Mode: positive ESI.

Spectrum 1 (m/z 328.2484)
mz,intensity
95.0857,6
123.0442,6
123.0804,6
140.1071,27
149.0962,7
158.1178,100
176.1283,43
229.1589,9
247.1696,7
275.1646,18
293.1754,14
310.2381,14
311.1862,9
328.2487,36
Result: [M+H]+ of C18H33NO4; probably CC(C)CC1NC(=O)CCCCCCCC(C)OC(=O)CC1O or a near isomer. Confidence 0.75. Elutes at 512 s.
Peaks:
  m/z 95.0857 C7H11+
  m/z 123.0442 C7H7O2+
  m/z 123.0804 C8H11O+
  m/z 140.1071 C8H14NO+ (C10H20O3 lost)
  m/z 149.0962 C10H13O+ (C8H21NO3 lost)
  m/z 158.1178 C8H16NO2+ (C10H18O2 lost)
  m/z 176.1283 C8H18NO3+ (C10H16O lost)
  m/z 229.1589 C16H21O+ (C2H13NO3 lost)
  m/z 247.1696 C16H23O2+ (C2H11NO2 lost)
  m/z 310.2381 C18H32NO3+ (H2O lost)
  m/z 328.2487 C18H34NO4+ (precursor)

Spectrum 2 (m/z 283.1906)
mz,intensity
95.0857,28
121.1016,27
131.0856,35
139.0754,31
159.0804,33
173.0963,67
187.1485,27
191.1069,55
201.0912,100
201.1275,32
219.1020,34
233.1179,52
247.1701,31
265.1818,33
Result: Tentative composition C16H27O4+. Confidence 0.88. Elutes at 505 s.
Peaks:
  m/z 95.0857 C7H11+ (C9H16O4 lost)
  m/z 121.1016 C9H13+ (C7H14O4 lost)
  m/z 131.0856 C10H11+ (C6H16O4 lost)
  m/z 139.0754 C8H11O2+ (C8H16O2 lost)
  m/z 187.1485 C14H19+ (C2H8O4 lost)
  m/z 201.1275 C14H17O+ (C2H10O3 lost)
  m/z 247.1701 C16H23O2+ (2 H2O lost)

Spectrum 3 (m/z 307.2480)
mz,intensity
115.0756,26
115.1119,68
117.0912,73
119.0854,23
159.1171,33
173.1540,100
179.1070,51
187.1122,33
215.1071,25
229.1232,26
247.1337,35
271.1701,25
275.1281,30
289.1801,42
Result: Likely formula C16H34O5 ([M+H]+, ion C16H35O5+). Confidence 0.87. Elutes at 512 s.
Peaks:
  m/z 115.0756 C6H11O2+ (C10H24O3 lost)
  m/z 115.1119 C7H15O+ (C9H20O4 lost)
  m/z 117.0912 C6H13O2+ (C10H22O3 lost)
  m/z 119.0854 C9H11+ (C7H24O5 lost)
  m/z 159.1171 C12H15+ (C4H20O5 lost)
  m/z 173.1540 C10H21O2+ (C6H14O3 lost)
Possible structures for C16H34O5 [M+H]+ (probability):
  CCCCOCC(C)OCC(C)OCC(C)OCC(C)O (0.10)
  2-[2-[2-(2-butoxypropoxy)propoxy]propoxy]propan-1-ol, CCCCOC(C)COC(C)COC(C)COC(C)CO (0.04)
  not listed (0.86)

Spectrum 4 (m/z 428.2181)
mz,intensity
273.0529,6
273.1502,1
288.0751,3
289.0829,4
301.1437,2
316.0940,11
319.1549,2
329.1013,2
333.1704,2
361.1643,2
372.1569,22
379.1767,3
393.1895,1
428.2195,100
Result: Neutral losses: C4H8 to 372.1569. Tentative formulas, best first: C23H30N3O5+ 0.73. If right, neutral C23H29N3O5, [M+H]+. If C23H30N3O5+: fragments: 372.1569 C19H22N3O5+, 333.1704 C19H25O5+, 319.1549 C18H23O5+, 316.0940 C15H14N3O5+, 301.1437 C18H21O4+, 289.0829 C14H13N2O5+. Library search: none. Elutes at 506 s.

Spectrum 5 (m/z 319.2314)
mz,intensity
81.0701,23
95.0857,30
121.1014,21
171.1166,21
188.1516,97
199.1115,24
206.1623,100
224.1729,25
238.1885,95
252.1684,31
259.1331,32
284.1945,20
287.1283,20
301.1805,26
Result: Tentative composition C16H32NO5+. The selected precursor is its M+1 isotope peak. Elutes at 506 s.

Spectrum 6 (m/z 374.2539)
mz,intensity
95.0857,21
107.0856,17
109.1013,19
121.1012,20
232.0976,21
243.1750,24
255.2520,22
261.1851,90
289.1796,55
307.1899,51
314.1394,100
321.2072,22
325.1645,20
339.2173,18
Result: Likely formula C19H32O6 ([M+NH4]+, ion C19H36NO6+). Confidence 0.99. Elutes at 514 s.
Peaks:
  m/z 95.0857 C7H11+
  m/z 107.0856 C8H11+
  m/z 109.1013 C8H13+
  m/z 121.1012 C9H13+
  m/z 243.1750 C17H23O+ (C2H13NO5 lost)
  m/z 261.1851 C17H25O2+ (C2H11NO4 lost)
  m/z 289.1796 C18H25O3+ (CH11NO3 lost)
  m/z 307.1899 C18H27O4+ (CH9NO2 lost)
  m/z 321.2072 C19H29O4+ (2 H2O + NH3 lost)
  m/z 339.2173 C19H31O5+ (H2O + NH3 lost)

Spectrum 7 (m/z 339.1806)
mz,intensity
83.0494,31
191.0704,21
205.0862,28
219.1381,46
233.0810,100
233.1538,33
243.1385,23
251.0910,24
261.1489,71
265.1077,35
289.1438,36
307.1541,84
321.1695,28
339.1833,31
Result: Likely formula C18H26O6 ([M+H]+, ion C18H27O6+). Confidence 0.96. Elutes at 499 s.
Peaks:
  m/z 83.0494 C5H7O+
  m/z 191.0704 C11H11O3+ (C7H16O3 lost)
  m/z 205.0862 C12H13O3+ (C6H14O3 lost)
  m/z 219.1381 C14H19O2+ (C4H8O4 lost)
  m/z 233.1538 C15H21O2+ (C3H6O4 lost)
  m/z 243.1385 C16H19O2+ (C2H8O4 lost)
  m/z 251.0910 C13H15O5+ (C5H12O lost)
  m/z 261.1489 C16H21O3+ (C2H6O3 lost)
  m/z 265.1077 C14H17O5+ (C4H10O lost)
  m/z 289.1438 C17H21O4+ (CH6O2 lost)
  m/z 307.1541 C17H23O5+ (CH4O lost)
  m/z 321.1695 C18H25O5+ (H2O lost)
  m/z 339.1833 C18H27O6+ (precursor)

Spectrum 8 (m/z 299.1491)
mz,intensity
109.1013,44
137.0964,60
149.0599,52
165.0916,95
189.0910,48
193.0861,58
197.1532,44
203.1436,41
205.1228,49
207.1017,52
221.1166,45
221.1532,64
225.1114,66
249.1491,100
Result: Likely formula C15H22O6 ([M+H]+, ion C15H23O6+). Confidence 0.86. Elutes at 494 s.
Peaks:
  m/z 109.1013 C8H13+ (C7H10O6 lost)
  m/z 137.0964 C9H13O+ (C6H10O5 lost)
  m/z 149.0599 C9H9O2+ (C6H14O4 lost)
  m/z 165.0916 C10H13O2+ (C5H10O4 lost)
  m/z 189.0910 C12H13O2+ (C3H10O4 lost)
  m/z 193.0861 C11H13O3+ (C4H10O3 lost)
  m/z 197.1532 C12H21O2+ (C3H2O4 lost)
  m/z 203.1436 C14H19O+ (CH4O5 lost)
  m/z 205.1228 C13H17O2+ (C2H6O4 lost)
  m/z 207.1017 C12H15O3+ (C3H8O3 lost)
  m/z 221.1166 C13H17O3+ (C2H6O3 lost)
  m/z 221.1532 C14H21O2+ (CH2O4 lost)

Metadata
Source given for the study: environmental samples
Extract: PPL solid-phase extraction
Method: laboratory 1
Material: algae extract 5% in marine DOM
Study: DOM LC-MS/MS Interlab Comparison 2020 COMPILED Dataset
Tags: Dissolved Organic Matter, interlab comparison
